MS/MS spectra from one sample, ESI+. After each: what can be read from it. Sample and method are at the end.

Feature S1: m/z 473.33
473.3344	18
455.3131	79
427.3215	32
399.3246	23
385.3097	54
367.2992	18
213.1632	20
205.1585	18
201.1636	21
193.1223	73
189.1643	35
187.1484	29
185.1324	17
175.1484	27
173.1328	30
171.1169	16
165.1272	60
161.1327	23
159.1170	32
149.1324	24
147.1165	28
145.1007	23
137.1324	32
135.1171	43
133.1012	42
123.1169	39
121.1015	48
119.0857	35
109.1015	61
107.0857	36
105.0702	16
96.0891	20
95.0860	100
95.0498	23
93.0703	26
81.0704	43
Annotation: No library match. Formula: undetermined. Fragments with one fitting formula: 137.1324 C10H17+, 119.0857 C9H11+, 109.1015 C8H13+, 107.0857 C8H11+, 95.0860 C7H11+, 95.0498 C6H7O+, 93.0703 C7H9+, 81.0704 C6H9+. RT 4.7 min.

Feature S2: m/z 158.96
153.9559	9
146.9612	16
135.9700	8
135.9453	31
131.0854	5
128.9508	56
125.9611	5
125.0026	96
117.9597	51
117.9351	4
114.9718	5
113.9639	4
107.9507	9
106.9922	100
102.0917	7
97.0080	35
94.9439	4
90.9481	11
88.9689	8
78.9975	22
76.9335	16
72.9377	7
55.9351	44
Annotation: Probably not a sample metabolite as such: calcium adduct ion, CaC4H2NO2Na+. RT 4.7 min.

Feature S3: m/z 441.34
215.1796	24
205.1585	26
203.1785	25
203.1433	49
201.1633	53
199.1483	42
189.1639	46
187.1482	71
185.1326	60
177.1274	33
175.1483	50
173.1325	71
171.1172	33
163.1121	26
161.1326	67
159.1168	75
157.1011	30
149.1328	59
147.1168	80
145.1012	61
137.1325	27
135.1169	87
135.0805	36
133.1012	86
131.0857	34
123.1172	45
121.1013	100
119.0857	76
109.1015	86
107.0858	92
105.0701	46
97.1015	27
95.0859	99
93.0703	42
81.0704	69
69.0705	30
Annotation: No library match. Formula: undetermined. Fragments with one fitting formula: 135.0805 C9H11O+, 119.0857 C9H11+, 109.1015 C8H13+, 107.0858 C8H11+, 105.0701 C8H9+, 95.0859 C7H11+, 93.0703 C7H9+, 81.0704 C6H9+. RT 4.8 min.

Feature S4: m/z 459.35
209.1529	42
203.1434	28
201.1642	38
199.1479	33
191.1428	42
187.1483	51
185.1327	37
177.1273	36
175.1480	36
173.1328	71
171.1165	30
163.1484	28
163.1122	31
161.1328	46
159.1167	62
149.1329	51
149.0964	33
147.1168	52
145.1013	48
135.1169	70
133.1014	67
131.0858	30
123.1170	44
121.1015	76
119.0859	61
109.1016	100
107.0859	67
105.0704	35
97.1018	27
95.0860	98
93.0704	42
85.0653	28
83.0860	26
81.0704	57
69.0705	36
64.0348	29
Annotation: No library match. Formula: undetermined. Fragments with one fitting formula: 119.0859 C9H11+, 109.1016 C8H13+, 107.0859 C8H11+, 105.0704 C8H9+, 95.0860 C7H11+, 93.0704 C7H9+, 81.0704 C6H9+, 69.0705 C5H9+. RT 4.8 min.

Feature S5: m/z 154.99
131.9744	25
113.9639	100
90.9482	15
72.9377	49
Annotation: Likely inorganic or metal-containing ion. RT 4.7 min.

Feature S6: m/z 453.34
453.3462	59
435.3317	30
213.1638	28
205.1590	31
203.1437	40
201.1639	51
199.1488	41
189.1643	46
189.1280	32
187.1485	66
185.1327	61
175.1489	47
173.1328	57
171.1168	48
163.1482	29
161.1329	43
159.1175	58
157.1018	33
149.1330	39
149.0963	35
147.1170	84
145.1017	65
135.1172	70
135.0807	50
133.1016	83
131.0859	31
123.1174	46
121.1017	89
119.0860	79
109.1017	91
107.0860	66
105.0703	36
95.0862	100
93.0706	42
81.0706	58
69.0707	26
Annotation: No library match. Formula: undetermined. Fragments with one fitting formula: 171.1168 C13H15+, 135.0807 C9H11O+, 119.0860 C9H11+, 109.1017 C8H13+, 107.0860 C8H11+, 95.0862 C7H11+, 93.0706 C7H9+, 81.0706 C6H9+. RT 4.9 min.

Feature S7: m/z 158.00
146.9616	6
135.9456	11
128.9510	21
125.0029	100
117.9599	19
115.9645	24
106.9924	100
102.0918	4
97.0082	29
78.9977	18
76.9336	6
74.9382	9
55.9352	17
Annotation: Likely inorganic or metal-containing ion. A better scan would help confirm this. RT 4.8 min.

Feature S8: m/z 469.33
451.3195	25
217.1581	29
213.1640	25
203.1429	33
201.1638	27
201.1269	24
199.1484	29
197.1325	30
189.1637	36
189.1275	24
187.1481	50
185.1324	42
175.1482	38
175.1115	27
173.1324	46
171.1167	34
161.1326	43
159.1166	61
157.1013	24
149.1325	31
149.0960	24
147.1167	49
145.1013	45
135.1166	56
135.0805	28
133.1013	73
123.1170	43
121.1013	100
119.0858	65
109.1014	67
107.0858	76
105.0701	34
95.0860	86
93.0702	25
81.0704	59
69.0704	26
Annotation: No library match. Formula: undetermined. Fragments with one fitting formula: 171.1167 C13H15+, 135.0805 C9H11O+, 119.0858 C9H11+, 109.1014 C8H13+, 107.0858 C8H11+, 105.0701 C8H9+, 95.0860 C7H11+, 81.0704 C6H9+. RT 4.7 min.

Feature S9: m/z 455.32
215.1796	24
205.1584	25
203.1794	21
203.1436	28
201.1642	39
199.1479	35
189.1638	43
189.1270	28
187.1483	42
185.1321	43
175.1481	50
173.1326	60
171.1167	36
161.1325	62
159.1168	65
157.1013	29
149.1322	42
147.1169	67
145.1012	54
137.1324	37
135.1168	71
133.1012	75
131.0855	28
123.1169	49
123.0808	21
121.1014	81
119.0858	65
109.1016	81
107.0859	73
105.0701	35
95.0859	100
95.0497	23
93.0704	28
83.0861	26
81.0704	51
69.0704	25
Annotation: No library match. Formula: undetermined. Fragments with one fitting formula: 171.1167 C13H15+, 137.1324 C10H17+, 119.0858 C9H11+, 109.1016 C8H13+, 107.0859 C8H11+, 105.0701 C8H9+, 95.0859 C7H11+, 81.0704 C6H9+. RT 4.8 min.

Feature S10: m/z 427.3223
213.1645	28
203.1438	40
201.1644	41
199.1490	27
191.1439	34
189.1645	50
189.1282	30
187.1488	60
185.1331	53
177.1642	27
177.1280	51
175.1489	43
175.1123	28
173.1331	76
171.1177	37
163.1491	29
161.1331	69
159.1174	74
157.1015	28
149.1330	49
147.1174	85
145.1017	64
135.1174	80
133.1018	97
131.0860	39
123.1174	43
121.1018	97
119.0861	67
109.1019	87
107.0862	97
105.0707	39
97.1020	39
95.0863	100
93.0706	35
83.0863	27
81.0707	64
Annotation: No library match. Formula: undetermined. Fragments with one fitting formula: 171.1177 C13H15+, 131.0860 C10H11+, 119.0861 C9H11+, 109.1019 C8H13+, 107.0862 C8H11+, 105.0707 C8H9+, 97.1020 C7H13+, 95.0863 C7H11+. RT 4.8 min.

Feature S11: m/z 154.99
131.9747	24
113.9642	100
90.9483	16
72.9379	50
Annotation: Likely inorganic or metal-containing ion. RT 4.8 min.

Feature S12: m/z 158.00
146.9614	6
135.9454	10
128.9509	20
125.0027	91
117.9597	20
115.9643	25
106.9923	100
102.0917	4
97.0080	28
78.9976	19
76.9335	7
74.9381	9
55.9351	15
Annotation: Likely inorganic or metal-containing ion. A better scan would help confirm this. RT 4.8 min.

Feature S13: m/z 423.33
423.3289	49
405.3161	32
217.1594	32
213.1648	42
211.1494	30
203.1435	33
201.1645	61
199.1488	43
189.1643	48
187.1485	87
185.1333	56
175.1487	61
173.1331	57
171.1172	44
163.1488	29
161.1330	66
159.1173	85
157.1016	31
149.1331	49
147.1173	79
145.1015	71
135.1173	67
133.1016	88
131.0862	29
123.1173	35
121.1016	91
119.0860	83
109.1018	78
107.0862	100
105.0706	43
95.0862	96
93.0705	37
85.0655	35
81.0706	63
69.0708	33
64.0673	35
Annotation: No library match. Formula: undetermined. Fragments with one fitting formula: 171.1172 C13H15+, 119.0860 C9H11+, 109.1018 C8H13+, 107.0862 C8H11+, 105.0706 C8H9+, 95.0862 C7H11+, 93.0705 C7H9+, 81.0706 C6H9+. RT 4.8 min.

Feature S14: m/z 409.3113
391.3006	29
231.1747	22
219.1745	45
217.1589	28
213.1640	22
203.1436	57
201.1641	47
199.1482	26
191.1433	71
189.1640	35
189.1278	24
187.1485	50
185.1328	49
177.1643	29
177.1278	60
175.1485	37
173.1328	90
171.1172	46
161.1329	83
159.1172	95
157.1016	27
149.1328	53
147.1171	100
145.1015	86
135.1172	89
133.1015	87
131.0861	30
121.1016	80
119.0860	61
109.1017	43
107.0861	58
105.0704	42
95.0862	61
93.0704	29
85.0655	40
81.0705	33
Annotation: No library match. Formula: undetermined. Fragments with one fitting formula: 171.1172 C13H15+, 119.0860 C9H11+, 109.1017 C8H13+, 107.0861 C8H11+, 105.0704 C8H9+, 95.0862 C7H11+, 85.0655 C5H9O+, 81.0705 C6H9+. RT 4.9 min.

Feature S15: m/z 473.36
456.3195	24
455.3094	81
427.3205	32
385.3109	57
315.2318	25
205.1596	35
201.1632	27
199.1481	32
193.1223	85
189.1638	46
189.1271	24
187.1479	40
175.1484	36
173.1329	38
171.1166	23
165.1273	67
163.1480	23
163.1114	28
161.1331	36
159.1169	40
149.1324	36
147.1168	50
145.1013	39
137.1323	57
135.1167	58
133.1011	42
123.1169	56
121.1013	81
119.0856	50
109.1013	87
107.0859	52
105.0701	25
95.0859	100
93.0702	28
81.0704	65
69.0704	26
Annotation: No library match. Formula: undetermined. Fragments with one fitting formula: 137.1323 C10H17+, 119.0856 C9H11+, 109.1013 C8H13+, 107.0859 C8H11+, 95.0859 C7H11+, 93.0702 C7H9+, 81.0704 C6H9+, 69.0704 C5H9+. RT 4.7 min.

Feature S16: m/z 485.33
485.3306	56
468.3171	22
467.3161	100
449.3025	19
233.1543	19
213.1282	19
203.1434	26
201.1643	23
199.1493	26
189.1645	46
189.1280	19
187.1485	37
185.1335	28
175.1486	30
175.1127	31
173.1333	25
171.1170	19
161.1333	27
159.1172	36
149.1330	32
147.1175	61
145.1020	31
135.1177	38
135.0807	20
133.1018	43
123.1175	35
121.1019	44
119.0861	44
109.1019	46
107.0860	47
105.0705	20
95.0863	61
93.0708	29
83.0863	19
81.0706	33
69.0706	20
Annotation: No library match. Formula: undetermined. Fragments with one fitting formula: 135.0807 C9H11O+, 119.0861 C9H11+, 109.1019 C8H13+, 107.0860 C8H11+, 105.0705 C8H9+, 95.0863 C7H11+, 81.0706 C6H9+, 69.0706 C5H9+. RT 4.8 min.

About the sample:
Organism: Euphorbiaceae
Acquired on: Q-Exactive Plus
Preparation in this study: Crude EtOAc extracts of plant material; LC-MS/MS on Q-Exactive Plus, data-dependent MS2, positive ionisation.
Setting: New Caledonia
Material: plant crude extract
Method: Q-Exactive Plus, ddMS2, positive mode
Extract: ethyl acetate
Project: New Caledonian Euphorbiaceae part2
